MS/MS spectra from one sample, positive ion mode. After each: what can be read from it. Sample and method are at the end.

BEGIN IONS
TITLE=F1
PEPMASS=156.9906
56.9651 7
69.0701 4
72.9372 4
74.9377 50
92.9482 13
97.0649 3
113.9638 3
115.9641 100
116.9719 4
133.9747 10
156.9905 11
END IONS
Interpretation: Likely inorganic or metal-containing ion. RT = 6.2 min

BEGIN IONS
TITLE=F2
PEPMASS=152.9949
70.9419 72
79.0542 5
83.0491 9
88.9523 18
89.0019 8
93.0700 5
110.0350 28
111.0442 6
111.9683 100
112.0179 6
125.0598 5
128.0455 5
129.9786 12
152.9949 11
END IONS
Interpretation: Likely inorganic or metal-containing ion. This scan alone may not settle the call. RT = 6.2 min

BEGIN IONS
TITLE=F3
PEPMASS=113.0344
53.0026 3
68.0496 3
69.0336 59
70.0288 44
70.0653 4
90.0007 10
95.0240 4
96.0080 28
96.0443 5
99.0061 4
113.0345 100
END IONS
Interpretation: Ion formula C4H5N2O2+; adduct and structure open. RT = 6.1 min.
Peaks:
  53.0026: C3HO+ (CH4N2O lost)
  70.0288: C3H4NO+ (HNCO lost)
  95.0240: C4H3N2O+ (H2O lost)
  96.0080: C4H2NO2+ (NH3 lost)
  113.0345: C4H5N2O2+ precursor

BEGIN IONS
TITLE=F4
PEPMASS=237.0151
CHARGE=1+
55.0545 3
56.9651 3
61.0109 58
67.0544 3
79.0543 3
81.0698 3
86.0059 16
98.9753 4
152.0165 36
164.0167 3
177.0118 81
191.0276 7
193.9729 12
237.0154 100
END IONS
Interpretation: [M+H]+ of C10H8N2OS2; best candidate, uncertain: 2-(4,5-dihydro-1,3-thiazol-2-yl)-1,3-benzothiazol-6-ol, Oc1ccc2nc(C3=NCCS3)sc2c1. Class: Benzothiazoles. RT = 6.2 min.
Candidates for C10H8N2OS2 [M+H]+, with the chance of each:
  2-(4,5-dihydro-1,3-thiazol-2-yl)-1,3-benzothiazol-6-ol, Oc1ccc2nc(C3=NCCS3)sc2c1 0.52
  2-(4,5-dihydro-1,3-thiazol-2-yl)-1,2-benzothiazol-3-one, O=c1c2ccccc2sn1C1=NCCS1 0.04
  2-(4,5-dihydro-1,3-thiazol-2-yl)-1,3-benzothiazol-4-ol, Oc1cccc2sc(C3=NCCS3)nc12 0.04
  none of these 0.40
Peaks:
  61.0109: C2H5S+
  86.0059: C3H4NS+
  152.0165: C7H6NOS+ (C3H3NS lost)
  177.0118: C8H5N2OS+ (C2H4S lost)
  191.0276: C9H7N2OS+ (CH2S lost)
  237.0154: C10H9N2OS2+ precursor

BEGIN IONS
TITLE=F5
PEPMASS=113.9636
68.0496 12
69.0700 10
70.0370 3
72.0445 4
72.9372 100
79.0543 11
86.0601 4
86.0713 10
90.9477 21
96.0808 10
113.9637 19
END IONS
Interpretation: Probably not a sample metabolite as such: iron adduct ion, FeC2H4NO+. RT = 6.3 min

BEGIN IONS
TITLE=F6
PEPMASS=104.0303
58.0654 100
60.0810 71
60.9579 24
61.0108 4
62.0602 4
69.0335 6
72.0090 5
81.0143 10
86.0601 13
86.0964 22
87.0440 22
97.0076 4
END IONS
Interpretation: No annotation. RT = 6.2 min

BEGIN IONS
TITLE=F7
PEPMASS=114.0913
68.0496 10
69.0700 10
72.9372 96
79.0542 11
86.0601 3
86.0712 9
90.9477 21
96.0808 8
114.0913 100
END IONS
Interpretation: Ion formula probably C6H12NO+. May be an in-source fragment. RT = 6.3 min

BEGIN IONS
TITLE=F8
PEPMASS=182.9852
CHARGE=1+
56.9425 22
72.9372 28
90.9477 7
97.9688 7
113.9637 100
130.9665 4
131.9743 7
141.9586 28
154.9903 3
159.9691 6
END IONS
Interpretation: Likely inorganic or metal-containing ion. RT = 6.3 min

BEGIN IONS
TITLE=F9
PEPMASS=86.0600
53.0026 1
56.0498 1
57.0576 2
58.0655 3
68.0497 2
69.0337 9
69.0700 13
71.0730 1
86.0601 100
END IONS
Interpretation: Likely formula C4H7NO ([M+H]+, ion C4H8NO+). RT = 6.2 min.
Candidates, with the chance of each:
  2-Pyrrolidinone, OC1=NCCC1 as [M+H]+ 0.08
  gamma-Aminobutyric acid, NCCCC(=O)O as [M+H-H2O]+ 0.04
  none of these 0.88
Peaks:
  56.0498: C3H6N+ (CH2O lost)
  58.0655: C3H8N+ (CO lost)
  68.0497: C4H6N+ (H2O lost)
  69.0337: C4H5O+ (NH3 lost)
  86.0601: C4H8NO+ precursor

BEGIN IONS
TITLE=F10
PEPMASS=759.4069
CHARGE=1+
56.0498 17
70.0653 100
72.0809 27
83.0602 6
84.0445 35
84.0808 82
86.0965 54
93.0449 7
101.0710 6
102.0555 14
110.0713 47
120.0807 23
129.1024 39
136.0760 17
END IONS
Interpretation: Ranked ion formulas (unconfirmed): C41H55N6O8+ 0.10. Low-mass fragments fit 136.0760 C8H10NO+, 129.1024 C6H13N2O+, 120.0807 C8H10N+, 110.0713 C5H8N3+, 102.0555 C4H8NO2+, 101.0710 C4H9N2O+, 93.0449 C5H5N2+, 86.0965 C5H12N+, 84.0808 C5H10N+, 84.0445 C4H6NO+, 83.0602 C4H7N2+, 72.0809 C4H10N+, 70.0653 C4H8N+, 56.0498 C3H6N+. RT = 6.2 min

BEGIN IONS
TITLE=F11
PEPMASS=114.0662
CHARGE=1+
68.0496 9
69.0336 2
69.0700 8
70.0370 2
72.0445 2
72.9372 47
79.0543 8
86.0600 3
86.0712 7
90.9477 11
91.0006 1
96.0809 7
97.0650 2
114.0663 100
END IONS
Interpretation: Ion formula probably C4H8N3O+. RT = 6.2 min

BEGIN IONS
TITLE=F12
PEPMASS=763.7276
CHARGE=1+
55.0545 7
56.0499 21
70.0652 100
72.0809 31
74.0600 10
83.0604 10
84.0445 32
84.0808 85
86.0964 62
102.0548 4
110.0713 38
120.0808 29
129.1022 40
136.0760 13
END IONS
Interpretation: Low-mass fragments fit 136.0760 C8H10NO+, 129.1022 C6H13N2O+, 120.0808 C8H10N+, 110.0713 C5H8N3+, 86.0964 C5H12N+, 84.0808 C5H10N+, 84.0445 C4H6NO+, 83.0604 C4H7N2+, 74.0600 C3H8NO+, 72.0809 C4H10N+, 70.0652 C4H8N+, 56.0499 C3H6N+, 55.0545 C4H7+. RT = 6.1 min

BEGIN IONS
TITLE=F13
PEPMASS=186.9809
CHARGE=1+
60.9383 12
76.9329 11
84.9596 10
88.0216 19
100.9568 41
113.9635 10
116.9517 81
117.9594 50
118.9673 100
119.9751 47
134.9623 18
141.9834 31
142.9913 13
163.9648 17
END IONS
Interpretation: Likely inorganic or metal-containing ion. RT = 6.1 min

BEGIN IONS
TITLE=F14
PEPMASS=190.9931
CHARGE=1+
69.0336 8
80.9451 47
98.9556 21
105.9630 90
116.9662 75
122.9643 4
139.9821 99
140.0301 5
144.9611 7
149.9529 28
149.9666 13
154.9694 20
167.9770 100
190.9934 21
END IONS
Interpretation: Likely inorganic or metal-containing ion. RT = 6.1 min

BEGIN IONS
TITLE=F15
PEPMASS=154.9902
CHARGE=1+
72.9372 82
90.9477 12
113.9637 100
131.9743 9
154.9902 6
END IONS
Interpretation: Likely inorganic or metal-containing ion. RT = 6.2 min

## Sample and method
Instrument: Q Exactive
Method: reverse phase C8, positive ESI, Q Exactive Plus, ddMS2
Run type: pooled QC
Data set: Mice GIMap Large-Intestine Positive
